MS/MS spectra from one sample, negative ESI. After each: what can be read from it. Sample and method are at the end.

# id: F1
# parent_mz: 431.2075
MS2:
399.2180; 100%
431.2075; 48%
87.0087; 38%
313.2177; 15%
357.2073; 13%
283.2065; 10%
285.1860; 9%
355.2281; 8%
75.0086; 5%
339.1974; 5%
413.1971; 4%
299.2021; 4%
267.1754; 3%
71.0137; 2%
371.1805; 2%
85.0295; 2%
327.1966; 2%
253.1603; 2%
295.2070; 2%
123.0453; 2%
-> Ion formula C24H31O7-; adduct and structure open.

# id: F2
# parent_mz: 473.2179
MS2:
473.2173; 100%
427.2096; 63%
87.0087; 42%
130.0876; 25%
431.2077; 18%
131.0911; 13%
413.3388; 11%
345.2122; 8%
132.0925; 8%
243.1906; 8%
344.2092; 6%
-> Tentative composition C26H33O8-.

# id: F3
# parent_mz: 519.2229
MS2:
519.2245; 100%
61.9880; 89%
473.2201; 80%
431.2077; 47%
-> Ion formula C27H35O10-; adduct and structure open.

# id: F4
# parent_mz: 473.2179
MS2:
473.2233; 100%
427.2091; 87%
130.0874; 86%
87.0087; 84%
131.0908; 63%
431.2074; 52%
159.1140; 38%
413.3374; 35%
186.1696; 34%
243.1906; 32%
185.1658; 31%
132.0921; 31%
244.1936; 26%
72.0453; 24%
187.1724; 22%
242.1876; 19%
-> Tentative composition C26H33O8-.

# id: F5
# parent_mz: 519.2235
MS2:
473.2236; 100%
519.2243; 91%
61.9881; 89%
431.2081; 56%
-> Ion formula C27H35O10-; adduct and structure open. This ion alone may not settle the call.

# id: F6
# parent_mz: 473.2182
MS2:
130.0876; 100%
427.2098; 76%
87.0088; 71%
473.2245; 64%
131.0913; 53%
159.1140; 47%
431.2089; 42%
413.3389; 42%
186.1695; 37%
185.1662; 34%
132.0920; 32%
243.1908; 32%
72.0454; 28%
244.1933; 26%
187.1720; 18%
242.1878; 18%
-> Tentative composition C26H33O8-.

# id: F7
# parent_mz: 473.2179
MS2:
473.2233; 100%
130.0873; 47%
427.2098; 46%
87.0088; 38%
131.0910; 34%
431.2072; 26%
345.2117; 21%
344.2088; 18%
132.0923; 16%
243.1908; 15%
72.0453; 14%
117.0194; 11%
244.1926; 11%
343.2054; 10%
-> Tentative composition C26H33O8-.

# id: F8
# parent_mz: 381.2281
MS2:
337.2391; 100% (C20H33O4- (CO2 lost))
339.1963; 38%
123.0452; 10% (C7H7O2-)
113.0245; 6% (C5H5O3-)
153.0560; 4%
321.1855; 3%
201.1282; 2%
259.1332; 2%
351.1597; 2%
295.1333; 2%
209.7636; 2%
319.2266; 2%
-> Ion C21H33O6-, likely [M-H]- of C21H34O6; structure open. (p = 0.78).

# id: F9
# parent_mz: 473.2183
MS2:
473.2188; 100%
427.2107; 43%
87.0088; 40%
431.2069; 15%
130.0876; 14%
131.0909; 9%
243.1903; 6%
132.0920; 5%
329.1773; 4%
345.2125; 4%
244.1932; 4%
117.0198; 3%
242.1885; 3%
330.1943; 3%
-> Tentative composition C26H33O8-.

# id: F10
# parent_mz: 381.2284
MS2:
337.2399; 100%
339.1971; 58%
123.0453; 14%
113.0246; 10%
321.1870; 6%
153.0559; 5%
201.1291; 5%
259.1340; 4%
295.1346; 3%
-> Ion C21H33O6-, likely [M-H]- of C21H34O6; structure open.

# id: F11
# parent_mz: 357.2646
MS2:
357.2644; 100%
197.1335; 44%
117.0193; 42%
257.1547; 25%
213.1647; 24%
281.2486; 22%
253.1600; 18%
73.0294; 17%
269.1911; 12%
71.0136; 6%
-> Small ions: 117.0193 C4H5O4-, 73.0294 C3H5O2-, 71.0136 C3H3O2-.

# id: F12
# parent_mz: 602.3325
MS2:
602.3326; 100% (C28H49ClN5O7- (precursor))
566.3554; 17% (C28H48N5O7- (HCl lost))
381.2281; 16%
357.2645; 10% (C20H37O5-)
373.1655; 8% (C16H26ClN4O4-)
567.3589; 5%
382.2314; 4%
461.2172; 4% (C20H34ClN4O6-)
358.2679; 2%
374.1687; 2%
568.3613; 1%
462.2202; 1%
-> Tentative composition C28H49ClN5O7-. This scan alone may not settle the call. (p = 0.72).
Possible structures for C28H49N5O7 [M+Cl]- (probability): 0.11 Isariin C, CCCCCCC1CC(=O)NCC(=O)NC(C(C)C)C(=O)NC(CC(C)C)C(=O)NC(C)C(=O)NC(C)C(=O)O1; 0.89 none of these

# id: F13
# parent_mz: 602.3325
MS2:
602.3331; 100% (C28H49ClN5O7- (precursor))
566.3562; 90% (C28H48N5O7- (HCl lost))
299.1728; 15% (C13H23N4O4-)
281.1624; 8% (C13H21N4O3-)
88.0403; 8% (C3H6NO2-)
441.3087; 7% (C22H41N4O5-)
292.2028; 5% (C16H26N3O2-)
382.2094; 5% (C17H28N5O5-)
144.0778; 4% (C5H10N3O2-)
165.1038; 4% (C9H13N2O-)
310.2143; 4% (C16H28N3O3-)
159.0780; 3%
182.1300; 3%
313.1883; 3%
98.0249; 3%
200.1407; 2%
257.1603; 2%
400.2223; 2%
115.0511; 2%
239.1497; 2%
126.0663; 2%
343.1984; 2%
-> Ion C28H49ClN5O7-, likely [M+Cl]- of C28H49N5O7; structure open. (p = 0.73).
Possible structures for C28H49N5O7 [M+Cl]- (probability): 0.17 Isariin C, CCCCCCC1CC(=O)NCC(=O)NC(C(C)C)C(=O)NC(CC(C)C)C(=O)NC(C)C(=O)NC(C)C(=O)O1; 0.03 CCCCC(C)C1CC(=O)NCC(=O)NC(C(C)C)C(=O)NC(CC(C)C)C(=O)NC(C)C(=O)NC(C)C(=O)O1 (in silico); 0.80 none of these

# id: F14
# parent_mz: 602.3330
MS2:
566.3566; 100% (C28H48N5O7- (HCl lost))
602.3337; 91% (C28H49ClN5O7- (precursor))
299.1728; 16% (C13H23N4O4-)
441.3088; 8% (C22H41N4O5-)
281.1624; 7% (C13H21N4O3-)
88.0405; 6% (C3H6NO2-)
382.2104; 5% (C17H28N5O5-)
292.2039; 5% (C16H26N3O2-)
144.0781; 3%
165.1037; 3%
310.2145; 3%
159.0774; 3%
313.1880; 3%
182.1301; 2%
200.1402; 2%
115.0517; 2%
239.1508; 2%
400.2207; 2%
126.0672; 2%
257.1613; 2%
343.1989; 2%
299.2076; 1%
-> Ion C28H49ClN5O7-, likely [M+Cl]- of C28H49N5O7; structure open. (p = 0.73).
Possible structures for C28H49N5O7 [M+Cl]- (probability): 0.17 Isariin C, CCCCCCC1CC(=O)NCC(=O)NC(C(C)C)C(=O)NC(CC(C)C)C(=O)NC(C)C(=O)NC(C)C(=O)O1; 0.03 CCCCC(C)C1CC(=O)NCC(=O)NC(C(C)C)C(=O)NC(CC(C)C)C(=O)NC(C)C(=O)NC(C)C(=O)O1 (in silico); 0.80 none of these

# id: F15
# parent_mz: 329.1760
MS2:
329.1761; 100% (C20H25O4- (precursor))
107.0504; 12% (C7H7O-)
241.1601; 7% (C17H21O- (C3H4O3 lost))
183.0665; 4% (C9H11O4-)
195.0665; 4% (C10H11O4-)
-> Ion C20H25O4-, likely [M-H]- of C20H26O4; structure open. (p = 0.71).

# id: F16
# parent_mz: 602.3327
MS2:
566.3565; 100% (C28H48N5O7- (HCl lost))
88.0404; 21% (C3H6NO2-)
182.1297; 17% (C9H16N3O-)
299.1726; 16% (C13H23N4O4-)
441.3089; 8%
126.0673; 7% (C5H8N3O-)
200.1402; 7% (C9H18N3O2-)
165.1031; 7% (C9H13N2O-)
115.0879; 7% (C5H11N2O-)
602.3324; 6% (C28H49ClN5O7- (precursor))
239.1517; 6% (C11H19N4O2-)
144.0778; 5% (C5H10N3O2-)
98.0248; 5% (C4H4NO2-)
73.0405; 4% (C2H5N2O-)
87.0563; 4% (C3H7N2O-)
159.0773; 4%
382.2085; 4%
115.0514; 4%
228.1714; 3%
313.1880; 3%
281.1620; 2%
292.2028; 2%
-> Ion C28H49ClN5O7-, likely [M+Cl]- of C28H49N5O7; structure open. (p = 0.72).
Possible structures for C28H49N5O7 [M+Cl]- (probability): 0.17 Isariin C, CCCCCCC1CC(=O)NCC(=O)NC(C(C)C)C(=O)NC(CC(C)C)C(=O)NC(C)C(=O)NC(C)C(=O)O1; 0.03 CCCCC(C)C1CC(=O)NCC(=O)NC(C(C)C)C(=O)NC(CC(C)C)C(=O)NC(C)C(=O)NC(C)C(=O)O1 (in silico); 0.80 none of these

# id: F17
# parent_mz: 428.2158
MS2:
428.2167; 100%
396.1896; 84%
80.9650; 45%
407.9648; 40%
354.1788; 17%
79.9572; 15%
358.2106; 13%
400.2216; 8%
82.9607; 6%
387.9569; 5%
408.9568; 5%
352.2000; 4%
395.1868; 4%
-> Ion formula C25H31O6-; adduct and structure open. What was isolated is the M+1 isotope of that ion.

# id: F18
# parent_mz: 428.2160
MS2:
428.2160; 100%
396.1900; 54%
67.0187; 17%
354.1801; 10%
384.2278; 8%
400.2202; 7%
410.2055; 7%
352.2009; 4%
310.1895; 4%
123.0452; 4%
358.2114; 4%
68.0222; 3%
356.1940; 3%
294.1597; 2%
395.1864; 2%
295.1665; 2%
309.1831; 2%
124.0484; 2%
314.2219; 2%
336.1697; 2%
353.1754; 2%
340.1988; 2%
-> Ion formula C25H31O6-; adduct and structure open. What was isolated is the M+1 isotope of that ion.

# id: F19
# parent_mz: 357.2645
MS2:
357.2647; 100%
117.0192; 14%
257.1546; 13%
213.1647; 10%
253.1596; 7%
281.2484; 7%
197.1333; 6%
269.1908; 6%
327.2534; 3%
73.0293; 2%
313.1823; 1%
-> Neutral losses: CH2O to 327.2534. Small ions: 117.0192 C4H5O4-, 73.0293 C3H5O2-.

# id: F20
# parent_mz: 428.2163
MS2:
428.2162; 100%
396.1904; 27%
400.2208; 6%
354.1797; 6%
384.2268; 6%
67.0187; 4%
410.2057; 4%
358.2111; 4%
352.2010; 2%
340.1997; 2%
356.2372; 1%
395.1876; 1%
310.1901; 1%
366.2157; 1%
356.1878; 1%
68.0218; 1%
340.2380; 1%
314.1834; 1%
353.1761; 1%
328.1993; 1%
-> Ion formula C25H31O6-; adduct and structure open. What was isolated is the M+1 isotope of that ion.

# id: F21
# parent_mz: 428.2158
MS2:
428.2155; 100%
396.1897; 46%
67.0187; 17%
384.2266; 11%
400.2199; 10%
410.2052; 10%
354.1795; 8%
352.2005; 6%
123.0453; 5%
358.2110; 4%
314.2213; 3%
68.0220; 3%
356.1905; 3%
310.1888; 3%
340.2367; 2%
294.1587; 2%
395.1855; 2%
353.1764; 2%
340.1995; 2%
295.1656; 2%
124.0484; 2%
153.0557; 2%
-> Ion formula C25H31O6-; adduct and structure open. What was isolated is the M+1 isotope of that ion.

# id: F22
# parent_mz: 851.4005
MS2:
425.1971; 100% (C25H29O6-)
397.2023; 5% (C24H29O5-)
195.0662; 5% (C10H11O4-)
851.4034; 4% (C50H59O12- (precursor))
381.2077; 4%
407.1864; 3%
329.1761; 3%
363.1960; 2%
319.2059; 2%
259.1349; 2%
151.0759; 2%
426.2007; 1%
355.1926; 1%
353.2151; 1%
-> Tentative composition C50H59O12-. (p = 0.86).
